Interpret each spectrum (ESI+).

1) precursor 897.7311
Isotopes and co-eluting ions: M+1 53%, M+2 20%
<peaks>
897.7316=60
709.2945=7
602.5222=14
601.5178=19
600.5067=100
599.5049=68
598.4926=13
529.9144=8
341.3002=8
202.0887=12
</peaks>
Ion formula C55H102KO6+; adduct and structure open. This ion alone may not settle the call. It comes off at 12.4 min. Collision energy 23.

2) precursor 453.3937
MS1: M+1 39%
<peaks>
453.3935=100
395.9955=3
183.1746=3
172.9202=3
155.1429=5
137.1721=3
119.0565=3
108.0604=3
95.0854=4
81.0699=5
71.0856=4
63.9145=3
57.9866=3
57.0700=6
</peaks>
Best ion formula, uncertain: C28H53O4+. Estimated probability 0.55. It comes off at 12.6 min. Collision energy 23.
Assigned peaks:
57.0700 C4H9+
71.0856 C5H11+
81.0699 C6H9+
95.0854 C7H11+
155.1429 C10H19O+
183.1746 C12H23O+
453.3935 C28H53O4+ (precursor)

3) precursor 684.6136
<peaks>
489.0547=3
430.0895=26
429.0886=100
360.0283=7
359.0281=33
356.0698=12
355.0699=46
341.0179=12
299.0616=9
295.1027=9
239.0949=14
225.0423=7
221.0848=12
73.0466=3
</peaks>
Reads as siloxane background ion. Estimated probability 0.95. The spectrum may be mixed. It comes off at 12.7 min. Collision energy 23.

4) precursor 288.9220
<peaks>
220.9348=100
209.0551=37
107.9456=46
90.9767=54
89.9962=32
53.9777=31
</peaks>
Reads as inorganic or metal-containing ion. Estimated probability 0.65. It comes off at 13.2 min. Collision energy 23.

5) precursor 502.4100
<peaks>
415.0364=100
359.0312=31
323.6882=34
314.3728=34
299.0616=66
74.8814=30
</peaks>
Reads as siloxane background ion. This scan alone may not settle the call. Estimated probability 0.93. The spectrum may be mixed. It comes off at 13.4 min. Collision energy 23.

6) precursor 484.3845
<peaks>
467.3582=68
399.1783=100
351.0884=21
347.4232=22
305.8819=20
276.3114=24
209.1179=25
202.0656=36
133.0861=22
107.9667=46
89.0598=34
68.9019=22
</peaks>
Likely formula C24H50O8 ([M+NH4]+, ion C24H54NO8+). The spectrum may be mixed. It comes off at 13.5 min. Collision energy 23.

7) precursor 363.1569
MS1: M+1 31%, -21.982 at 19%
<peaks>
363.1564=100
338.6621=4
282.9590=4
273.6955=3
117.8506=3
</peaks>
Best ion formula, uncertain: C21H24NaO4+. This ion alone may not settle the call. It comes off at 17.5 min. Collision energy 23.

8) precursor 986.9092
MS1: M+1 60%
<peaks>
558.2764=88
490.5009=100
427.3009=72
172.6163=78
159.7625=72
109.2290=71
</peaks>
Best ion formula, uncertain: C63H120NO6+. This scan alone may not settle the call. Some main peaks are unassigned, so the spectrum may be mixed. It comes off at 21.2 min. Collision energy 23.

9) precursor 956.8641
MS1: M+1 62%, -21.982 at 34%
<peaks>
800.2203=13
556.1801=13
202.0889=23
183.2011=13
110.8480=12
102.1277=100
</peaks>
Best ion formula, uncertain: C61H114NO6+. Estimated probability 0.75. It comes off at 21.8 min. Collision energy 23.

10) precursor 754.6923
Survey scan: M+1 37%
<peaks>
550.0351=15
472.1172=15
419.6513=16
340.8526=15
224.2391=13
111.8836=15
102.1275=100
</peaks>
Best ion formula, uncertain: C46H92NO6+. Estimated probability 0.69. It comes off at 21.8 min. Collision energy 23.

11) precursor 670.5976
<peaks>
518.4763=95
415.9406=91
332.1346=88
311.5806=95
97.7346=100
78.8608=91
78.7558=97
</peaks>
Best ion formula, uncertain: C40H80NO6+. This scan alone may not settle the call. Some main peaks are unassigned, so the spectrum may be mixed. It comes off at 22.3 min. Collision energy 23.

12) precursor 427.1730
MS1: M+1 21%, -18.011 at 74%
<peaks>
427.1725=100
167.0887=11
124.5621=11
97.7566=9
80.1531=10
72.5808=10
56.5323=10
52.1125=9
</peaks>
Best ion formula, uncertain: C22H28NaO7+. This ion alone may not settle the call. It comes off at 22.5 min. Collision energy 23.

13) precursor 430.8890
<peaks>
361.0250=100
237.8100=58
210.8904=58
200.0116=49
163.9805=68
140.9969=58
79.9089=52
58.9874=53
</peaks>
Reads as inorganic or metal-containing ion. Estimated probability 0.65. It comes off at 23.8 min. Collision energy 23.

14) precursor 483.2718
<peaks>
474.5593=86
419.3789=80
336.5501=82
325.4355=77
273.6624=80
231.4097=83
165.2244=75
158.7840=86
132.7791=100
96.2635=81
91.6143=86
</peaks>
Best ion formula, uncertain: C27H40NaO6+. This ion alone may not settle the call. Some main peaks are unassigned, so the spectrum may be mixed. It comes off at 24.8 min. Collision energy 23.

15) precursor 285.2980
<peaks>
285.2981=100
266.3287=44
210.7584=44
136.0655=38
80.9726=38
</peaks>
Best ion formula, uncertain: C18H38NO+. What was isolated is the M+1 isotope of that ion. The spectrum may be mixed. It comes off at 25.9 min. Collision energy 23.

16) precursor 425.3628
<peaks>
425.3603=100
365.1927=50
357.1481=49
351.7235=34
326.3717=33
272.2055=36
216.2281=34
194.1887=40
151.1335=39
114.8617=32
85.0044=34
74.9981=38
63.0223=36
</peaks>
Ion formula C26H49O4+; adduct and structure open. May be an in-source fragment. The spectrum may be mixed. It comes off at 26.6 min. Collision energy 23.

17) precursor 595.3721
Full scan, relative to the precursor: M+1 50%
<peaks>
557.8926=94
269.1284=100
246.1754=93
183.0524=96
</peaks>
Reads as multiply charged ion. This ion alone may not settle the call. Estimated probability 0.90. It comes off at 26.7 min. Collision energy 23.

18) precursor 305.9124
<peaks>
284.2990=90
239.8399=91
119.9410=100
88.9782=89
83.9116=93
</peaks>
Reads as inorganic or metal-containing ion. Estimated probability 0.65. It comes off at 28.3 min. Collision energy 23.

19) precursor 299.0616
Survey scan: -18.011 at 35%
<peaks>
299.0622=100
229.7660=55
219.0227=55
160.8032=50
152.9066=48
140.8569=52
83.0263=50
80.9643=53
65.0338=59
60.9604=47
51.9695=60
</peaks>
Reads as inorganic or metal-containing ion. Estimated probability 0.65. It comes off at 28.3 min. Collision energy 23.

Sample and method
Species: Homo sapiens
Acquired on: Thermo Orbitrap Exploris 240
Time: 48 hours post infection
Strain: HFF-hTERT fibroblasts
Material: cultured fibroblast cells
Treatment: HCMV infection (TB40/E-GFP)
This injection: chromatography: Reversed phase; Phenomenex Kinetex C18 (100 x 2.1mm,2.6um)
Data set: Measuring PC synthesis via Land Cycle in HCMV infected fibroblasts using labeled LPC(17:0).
